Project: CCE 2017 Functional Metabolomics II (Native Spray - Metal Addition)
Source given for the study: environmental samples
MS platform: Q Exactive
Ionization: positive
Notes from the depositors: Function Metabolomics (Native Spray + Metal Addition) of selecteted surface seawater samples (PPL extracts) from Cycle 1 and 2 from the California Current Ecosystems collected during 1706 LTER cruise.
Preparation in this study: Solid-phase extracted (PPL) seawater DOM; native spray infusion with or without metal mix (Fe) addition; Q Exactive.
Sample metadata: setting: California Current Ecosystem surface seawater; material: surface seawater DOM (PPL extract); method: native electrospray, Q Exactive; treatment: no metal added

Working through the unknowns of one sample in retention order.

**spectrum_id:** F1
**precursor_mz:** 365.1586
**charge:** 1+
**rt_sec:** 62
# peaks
80.948/11
329.138/9 <C19H21O5+ (2 H2O lost)>
329.175/7
333.136/17 <C18H21O6+ (CH4O lost)>
347.112/9
347.150/11 <C19H23O6+ (H2O lost)>
347.188/7
348.149/9
348.187/7
365.159/100 <C19H25O7+ precursor>
Interpretation: C19H25O7+; most likely C19H24O7 as [M+H]+. No structure assigned. This scan alone may not settle the call. (p = 0.75)

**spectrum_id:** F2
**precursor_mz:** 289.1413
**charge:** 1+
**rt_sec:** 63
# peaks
80.948/32
90.977/12
151.075/9 <C9H11O2+ (C6H11NaO2 lost)>
213.128/7 <C15H17O+ (H5NaO3 lost)>
229.120/7
229.157/6
231.138/11
257.128/10
271.169/14
289.143/100 <C15H22NaO4+ precursor>
Interpretation: Ion formula probably C15H22NaO4+. (p = 0.64)

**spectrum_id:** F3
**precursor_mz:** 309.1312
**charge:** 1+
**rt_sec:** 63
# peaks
80.949/5
90.977/5
104.993/6
221.116/4 <C11H18NaO3+ (C3H4O3 lost)>
277.110/7
277.148/5
291.128/6
291.161/4
291.197/4
309.132/100 <C14H22NaO6+ precursor>
Interpretation: The ion is C14H22NaO6+. Another ion of the same compound would help confirm this. (p = 0.92)

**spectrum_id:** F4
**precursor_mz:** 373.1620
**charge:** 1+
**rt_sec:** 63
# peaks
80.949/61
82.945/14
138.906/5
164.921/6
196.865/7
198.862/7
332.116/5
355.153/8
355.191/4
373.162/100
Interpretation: Ion formula probably C19H26NaO6+.

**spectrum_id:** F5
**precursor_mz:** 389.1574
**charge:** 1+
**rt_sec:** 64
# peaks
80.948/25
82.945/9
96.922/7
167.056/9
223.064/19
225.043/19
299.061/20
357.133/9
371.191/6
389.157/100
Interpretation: The ion is C19H26NaO7+. This scan alone may not settle the call.

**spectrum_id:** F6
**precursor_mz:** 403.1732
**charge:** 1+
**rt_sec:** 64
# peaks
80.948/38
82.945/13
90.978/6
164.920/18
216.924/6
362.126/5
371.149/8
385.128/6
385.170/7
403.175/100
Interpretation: Ion formula probably C20H28NaO7+.

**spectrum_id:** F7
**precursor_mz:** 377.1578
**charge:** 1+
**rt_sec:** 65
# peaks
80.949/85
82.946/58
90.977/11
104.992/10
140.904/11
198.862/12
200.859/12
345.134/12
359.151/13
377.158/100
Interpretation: No confident formula. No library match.

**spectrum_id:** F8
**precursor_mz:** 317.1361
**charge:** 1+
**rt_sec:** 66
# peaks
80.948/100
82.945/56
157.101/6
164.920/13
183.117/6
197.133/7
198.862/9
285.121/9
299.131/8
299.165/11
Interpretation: Small ions: 157.101 C12H13+. No confident formula. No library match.

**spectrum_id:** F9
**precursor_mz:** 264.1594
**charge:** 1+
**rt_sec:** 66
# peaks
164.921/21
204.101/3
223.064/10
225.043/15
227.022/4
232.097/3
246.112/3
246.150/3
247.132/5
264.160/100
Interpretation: Ion formula probably C15H22NO3+. This spectrum alone may not be enough to confirm it.

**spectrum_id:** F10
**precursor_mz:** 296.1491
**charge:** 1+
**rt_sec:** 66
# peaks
80.948/9
149.096/9 <C10H13O+ (C5H9NO4 lost)>
165.091/8 <C10H13O2+ (C5H9NO3 lost)>
191.107/8 <C12H15O2+ (C3H7NO3 lost)>
238.107/8
250.144/12 <C14H20NO3+ (CH2O2 lost)>
278.142/7
279.127/13
279.160/14
296.149/100 <C15H22NO5+ precursor>
Interpretation: Ion formula probably C15H22NO5+. (p = 0.70)

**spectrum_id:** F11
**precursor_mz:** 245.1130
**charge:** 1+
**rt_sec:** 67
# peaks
80.948/5
86.097/2 <C5H12N+ (C5H5NO5 lost)>
119.019/2
137.071/2 <C7H9N2O+ (C3H8O4 lost)>
186.100/19
199.109/3 <C9H15N2O3+ (CH2O2 lost)>
209.092/5 <C10H13N2O3+ (2 H2O lost)>
216.986/2
230.090/15 <C9H14N2O5+•>
245.113/100 <C10H17N2O5+ precursor>
Interpretation: [M+H]+ of C10H16N2O5; a weak lead is palythine, COC1C(=N)CC(O)(CO)CC1=NCC(=O)O or something close to it. Likely class: Carboxylic acids and derivatives. (p = 0.56).
Possible structures for C10H16N2O5 [M+H]+ (probability): palythine, COC1C(=N)CC(O)(CO)CC1=NCC(=O)O (0.80); something else (0.20)

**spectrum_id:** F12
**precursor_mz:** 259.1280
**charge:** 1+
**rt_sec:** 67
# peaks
80.948/15
82.945/13
105.111/5
184.085/10 <C8H12N2O3+•>
213.087/6 <C9H13N2O4+ (C2H6O lost)>
223.109/4 <C11H15N2O3+ (2 H2O lost)>
227.021/3
229.002/4
244.105/22 <C10H16N2O5+•>
259.129/100 <C11H19N2O5+ precursor>
Interpretation: Ion formula probably C11H19N2O5+. This scan alone may not settle the call. (p = 0.53).
Possible structures for C11H18N2O5 [M+H]+ (probability): aplysiapalythine C, CN=C1CC(O)(CO)CC(NCC(=O)O)=C1OC (0.13); COC1=C(NC=C(O)CO)CC(O)(CO)CC1=N (in silico) (0.03); something else (0.84)

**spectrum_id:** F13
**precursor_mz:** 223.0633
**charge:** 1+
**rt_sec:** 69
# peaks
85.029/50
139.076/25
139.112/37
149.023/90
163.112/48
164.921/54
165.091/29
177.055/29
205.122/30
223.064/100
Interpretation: Small ions: 85.029 C4H5O2+. No confident formula. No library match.

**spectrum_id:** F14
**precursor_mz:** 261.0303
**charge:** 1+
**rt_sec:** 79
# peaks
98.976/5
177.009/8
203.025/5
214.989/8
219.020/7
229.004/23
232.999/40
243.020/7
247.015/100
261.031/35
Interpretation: Losses from the precursor: C2H4 to 232.999, CH4O to 229.004. Tentative formulas, best first: C8H11ClN4O2P+ (score 0.15, explains 68%). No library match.

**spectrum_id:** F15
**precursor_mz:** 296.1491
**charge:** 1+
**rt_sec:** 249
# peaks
149.096/14 <C10H13O+ (C5H9NO4 lost)>
162.102/6
165.091/14 <C10H13O2+ (C5H9NO3 lost)>
178.086/4 <C10H12NO2+ (C5H10O3 lost)>
191.107/7 <C12H15O2+ (C3H7NO3 lost)>
192.102/7 <C11H14NO2+ (C4H8O3 lost)>
208.133/8 <C12H18NO2+ (C3H4O3 lost)>
238.108/8 <C12H16NO4+ (C3H6O lost)>
250.144/24 <C14H20NO3+ (CH2O2 lost)>
296.150/100 <C15H22NO5+ precursor>
Interpretation: C15H22NO5+; most likely C15H21NO5 as [M+H]+. No structure assigned. (p = 0.88)

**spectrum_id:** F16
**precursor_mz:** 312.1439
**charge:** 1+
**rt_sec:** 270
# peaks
95.086/11 <C7H11+>
161.096/20 <C11H13O+ (C4H9NO5 lost)>
193.122/16 <C12H17O2+ (C3H5NO4 lost)>
203.106/9
220.133/11 <C13H18NO2+ (C2H4O4 lost)>
248.128/17 <C14H18NO3+ (CH2O2 + H2O lost)>
266.139/62
294.133/11
295.120/9
312.144/100 <C15H22NO6+ precursor>
Interpretation: C15H22NO6+; most likely C15H21NO6 as [M+H]+. No structure assigned. Likely class: Carboxylic acids and derivatives. (p = 0.96).
Possible structures for C15H21NO6 [M+H]+ (probability): Domoic acid, CC(=CC=CC(C)C(=O)O)C1CNC(C(=O)O)C1CC(=O)O (0.49); something else (0.51)

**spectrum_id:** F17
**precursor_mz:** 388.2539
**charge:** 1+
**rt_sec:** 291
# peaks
87.045/5 <C4H7O2+>
89.060/100 <C4H9O2+>
133.086/80 <C6H13O3+>
177.112/19 <C8H17O4+>
307.117/7
335.112/7
335.149/4
353.122/9
371.133/8
371.227/38
Interpretation: [M+NH4]+ of C16H34O9; best candidate, uncertain: Octaethylene glycol, OCCOCCOCCOCCOCCOCCOCCOCCO. Likely class: Organooxygen compounds. (p = 0.51).
Possible structures for C16H34O9 [M+NH4]+ (probability): Octaethylene glycol, OCCOCCOCCOCCOCCOCCOCCOCCO (0.51); something else (0.49)

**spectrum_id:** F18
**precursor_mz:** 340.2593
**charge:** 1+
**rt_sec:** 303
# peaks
96.081/22 <C6H10N+>
113.108/10 <C6H13N2+>
114.092/23 <C6H12NO+>
209.165/50 <C12H21N2O+ (C6H13NO2 lost)>
226.192/5 <C12H24N3O+ (C6H10O2 lost)>
227.175/24 <C12H23N2O2+ (C6H11NO lost)>
305.140/3
322.249/100 <C18H32N3O2+ (H2O lost)>
323.150/6
340.259/97 <C18H34N3O3+ precursor>
Interpretation: [M+H]+ of C18H33N3O3; best candidate, uncertain: O=C1CCCCCNC(=O)CCCCCNC(=O)CCCCCN1. Likely class: Lactams. (p = 0.68).
Possible structures (probability): O=C1CCCCCNC(=O)CCCCCNC(=O)CCCCCN1 as [M+H]+ (0.68); 6-[6-(6-aminohexanoylamino)hexanoylamino]hexanoic acid, NCCCCCC(=O)NCCCCCC(=O)NCCCCCC(=O)O as [M+H-H2O]+ (0.03); something else (0.29)

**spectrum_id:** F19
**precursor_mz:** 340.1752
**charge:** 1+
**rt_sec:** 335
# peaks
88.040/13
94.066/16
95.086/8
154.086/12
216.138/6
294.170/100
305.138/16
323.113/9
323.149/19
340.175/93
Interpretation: C17H26NO6+; most likely C17H25NO6 as [M+H]+. No structure assigned.

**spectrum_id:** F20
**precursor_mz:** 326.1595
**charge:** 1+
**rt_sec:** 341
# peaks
95.086/24 <C7H11+>
161.096/13 <C11H13O+ (C5H11NO5 lost)>
175.112/23 <C12H15O+ (C4H9NO5 lost)>
203.107/24 <C13H15O2+ (C3H9NO4 lost)>
248.129/17 <C14H18NO3+ (C2H6O3 lost)>
266.138/14
280.154/44
294.133/13
309.133/22
326.159/100 <C16H24NO6+ precursor>
Interpretation: C16H24NO6+; most likely C16H23NO6 as [M+H]+. No structure assigned. Likely class: Carboxylic acids and derivatives. (p = 0.87)

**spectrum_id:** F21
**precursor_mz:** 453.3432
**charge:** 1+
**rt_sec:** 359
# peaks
96.081/12 <C6H10N+>
114.092/26 <C6H12NO+>
209.165/29 <C12H21N2O+>
226.192/9 <C12H24N3O+>
227.177/5 <C12H23N2O2+>
228.160/7 <C12H22NO3+>
312.319/4
322.249/28 <C18H32N3O2+ (C6H13NO2 lost)>
435.333/64
453.344/100 <C24H45N4O4+ precursor>
Interpretation: The ion is C24H45N4O4+. Likely class: Lactams. (p = 0.99)

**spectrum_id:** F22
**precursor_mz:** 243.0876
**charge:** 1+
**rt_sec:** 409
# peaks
97.065/3
107.086/2
113.096/2
123.081/3
155.107/7
169.122/2
172.087/16 <C10H10N3+ (C2HNO2 lost)>
200.082/3 <C11H10N3O+ (HNCO lost)>
216.077/13 <C11H10N3O2+ (HCN lost)>
243.088/100 <C12H11N4O2+ precursor>
Interpretation: [M+H]+ of C12H10N4O2; probably lumichrome, Cc1cc2nc3[nH]c(=O)[nH]c(=O)c3nc2cc1C or a near isomer. (p = 0.86)

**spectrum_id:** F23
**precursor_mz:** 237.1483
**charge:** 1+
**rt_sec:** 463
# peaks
109.065/4 <C7H9O+ (C7H12O2 lost)>
121.065/5 <C8H9O+ (C6H12O2 lost)>
131.086/5 <C10H11+ (C4H10O3 lost)>
137.060/4 <C8H9O2+ (C6H12O lost)>
159.117/22 <C12H15+ (C2H6O3 lost)>
163.075/9 <C10H11O2+ (C4H10O lost)>
177.128/8 <C12H17O+ (C2H4O2 lost)>
181.086/10 <C10H13O3+ (C4H8 lost)>
219.137/11
237.148/100 <C14H21O3+ precursor>
Interpretation: C14H21O3+; most likely C14H20O3 as [M+H]+. No structure assigned. (p = 0.90)

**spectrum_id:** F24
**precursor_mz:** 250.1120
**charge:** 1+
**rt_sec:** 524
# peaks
97.065/3
134.046/4
165.023/3
182.050/100 <C6H8N5S+ (C5H8 lost)>
190.123/5
194.050/16 <C7H8N5S+ (C4H8 lost)>
250.112/65 <C11H16N5S+ precursor>
Interpretation: [M+H]+ of C11H15N5S, probably N-(3-methylbut-2-enyl)-2-methylsulfanyl-7H-purin-6-amine, CSc1nc(NCC=C(C)C)c2[nH]cnc2n1. Likely class: Imidazopyrimidines. (p = 0.76).
Possible structures for C11H15N5S [M+H]+ (probability): N-(3-methylbut-2-enyl)-2-methylsulfanyl-7H-purin-6-amine, CSc1nc(NCC=C(C)C)c2[nH]cnc2n1 (0.76); something else (0.24)

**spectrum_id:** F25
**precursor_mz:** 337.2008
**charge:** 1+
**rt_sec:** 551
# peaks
97.029/29 <C5H5O2+>
129.055/5 <C6H9O3+>
151.075/28 <C9H11O2+ (C10H18O3 lost)>
189.127/11 <C13H17O+ (C6H12O4 lost)>
191.143/5 <C13H19O+ (C6H10O4 lost)>
207.138/14 <C13H19O2+ (C6H10O3 lost)>
235.133/83 <C14H19O3+ (C5H10O2 lost)>
305.174/12
319.190/5
337.201/100 <C19H29O5+ precursor>
Interpretation: C19H29O5+; most likely C19H28O5 as [M+H]+. No structure assigned. (p = 0.82)

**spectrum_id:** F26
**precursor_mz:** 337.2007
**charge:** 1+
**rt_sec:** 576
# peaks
97.029/20 <C5H5O2+>
151.075/28 <C9H11O2+ (C10H18O3 lost)>
189.128/10 <C13H17O+ (C6H12O4 lost)>
207.138/14 <C13H19O2+ (C6H10O3 lost)>
217.122/5
235.133/77 <C14H19O3+ (C5H10O2 lost)>
305.173/8
312.369/6
319.190/6
337.201/100 <C19H29O5+ precursor>
Interpretation: C19H29O5+; most likely C19H28O5 as [M+H]+. No structure assigned. (p = 0.81)

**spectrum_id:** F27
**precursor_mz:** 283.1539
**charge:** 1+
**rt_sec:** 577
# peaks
83.086/18 <C6H11+>
85.029/17 <C4H5O2+ (C11H18O3 lost)>
107.086/46 <C8H11+ (C7H12O5 lost)>
125.096/100 <C8H13O+ (C7H10O4 lost)>
141.055/24 <C7H9O3+ (C8H14O2 lost)>
145.101/13 <C11H13+ (C4H10O5 lost)>
149.060/23 <C9H9O2+ (C6H14O3 lost)>
181.122/45 <C11H17O2+ (C4H6O3 lost)>
205.122/25 <C13H17O2+ (C2H6O3 lost)>
223.133/76 <C13H19O3+ (C2H4O2 lost)>
Interpretation: C15H23O5+; most likely C15H22O5 as [M+H]+. No structure assigned. (p = 0.89)

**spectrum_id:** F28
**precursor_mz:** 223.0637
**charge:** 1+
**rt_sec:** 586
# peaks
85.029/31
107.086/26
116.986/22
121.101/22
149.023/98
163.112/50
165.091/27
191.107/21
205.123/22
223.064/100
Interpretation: Small ions: 107.086 C8H11+, 85.029 C4H5O2+. No confident formula. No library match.

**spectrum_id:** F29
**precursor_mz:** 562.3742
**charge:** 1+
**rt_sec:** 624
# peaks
78.082/3
86.097/4
104.107/100 <C5H14NO+>
132.102/21 <C6H14NO2+>
178.108/4 <C7H16NO4+>
312.321/4
312.356/3
562.374/76 <C32H52NO7+ precursor>
Interpretation: [M+H]+ of C32H51NO7; a weak lead is LDGCC 22:6, CCC=CCC=CCC=CCC=CCC=CCC=CCCC(=O)OCC(O)COC(OCC[N+](C)(C)C)C(=O)[O-] or something close to it. (p = 0.65).
Possible structures for C32H51NO7 [M+H]+ (probability): LDGCC 22:6, CCC=CCC=CCC=CCC=CCC=CCC=CCCC(=O)OCC(O)COC(OCC[N+](C)(C)C)C(=O)[O-] (0.65); CCC=CCC=CCC=CCC=CCC=CCC=CCCC(=O)OC(CO)COC(OCC[N+](C)(C)C)C(=O)[O-] (in silico) (0.03); something else (0.32)

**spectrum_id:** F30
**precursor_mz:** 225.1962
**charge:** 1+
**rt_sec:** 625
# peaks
83.086/5 <C6H11+ (C7H14N2O lost)>
85.029/2
99.044/2
100.113/34 <C6H14N+ (C7H11NO lost)>
121.101/3 <C9H13+ (C4H12N2O lost)>
123.117/3 <C9H15+ (C4H10N2O lost)>
143.118/6 <C7H15N2O+ (C6H10 lost)>
165.127/2
207.138/5
225.196/100 <C13H25N2O+ precursor>
Interpretation: [M+H]+ of C13H24N2O, probably Dicyclohexylurea, O=C(NC1CCCCC1)NC1CCCCC1. (p = 0.70).
Possible structures for C13H24N2O [M+H]+ (probability): Dicyclohexylurea, O=C(NC1CCCCC1)NC1CCCCC1 (0.70); something else (0.30)

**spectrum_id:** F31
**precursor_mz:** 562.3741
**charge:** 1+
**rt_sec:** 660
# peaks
86.097/4
104.107/100 <C5H14NO+>
132.102/23 <C6H14NO2+>
178.108/3
562.374/82 <C32H52NO7+ precursor>
Interpretation: [M+H]+ of C32H51NO7; a weak lead is LDGCC 22:6, CCC=CCC=CCC=CCC=CCC=CCC=CCCC(=O)OCC(O)COC(OCC[N+](C)(C)C)C(=O)[O-] or something close to it. Likely class: Glycerolipids. (p = 0.66).
Possible structures for C32H51NO7 [M+H]+ (probability): LDGCC 22:6, CCC=CCC=CCC=CCC=CCC=CCC=CCCC(=O)OCC(O)COC(OCC[N+](C)(C)C)C(=O)[O-] (0.66); CCC=CCC=CCC=CCC=CCC=CCC=CCCC(=O)OC(CO)COC(OCC[N+](C)(C)C)C(=O)[O-] (in silico) (0.03); something else (0.31)

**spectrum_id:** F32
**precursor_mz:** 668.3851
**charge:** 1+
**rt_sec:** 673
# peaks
81.071/25 <C6H9+>
85.029/16 <C4H5O2+>
95.086/33 <C7H11+>
121.101/15 <C9H13+>
135.117/19 <C10H15+>
145.049/15 <C6H9O4+>
163.060/17 <C6H11O5+>
217.195/85 <C16H25+>
235.206/100 <C16H27O+>
309.243/42 <C19H33O3+>
Interpretation: Ion formula probably C31H58NO14+.

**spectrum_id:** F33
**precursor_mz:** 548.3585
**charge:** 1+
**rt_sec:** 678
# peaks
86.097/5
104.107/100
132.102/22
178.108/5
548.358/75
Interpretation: Tentative formulas, best first: C31H50NO7+ (score 0.83, explains 80%). Assuming C31H50NO7+: fragment formulas: 178.108 C7H16NO4+, 132.102 C6H14NO2+, 104.107 C5H14NO+, 86.097 C5H12N+. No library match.

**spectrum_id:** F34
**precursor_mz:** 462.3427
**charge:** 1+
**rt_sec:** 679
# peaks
86.097/4
104.108/98 <C5H14NO+>
132.102/19 <C6H14NO2+>
312.251/2
312.282/2
359.028/2
462.343/100 <C24H48NO7+ precursor>
Interpretation: [M+H]+ of C24H47NO7; a weak lead is LDGCC 14:0, CCCCCCCCCCCCCC(=O)OCC(O)COC(OCC[N+](C)(C)C)C(=O)[O-] or something close to it. (p = 0.63).
Possible structures for C24H47NO7 [M+H]+ (probability): LDGCC 14:0, CCCCCCCCCCCCCC(=O)OCC(O)COC(OCC[N+](C)(C)C)C(=O)[O-] (0.63); something else (0.37)
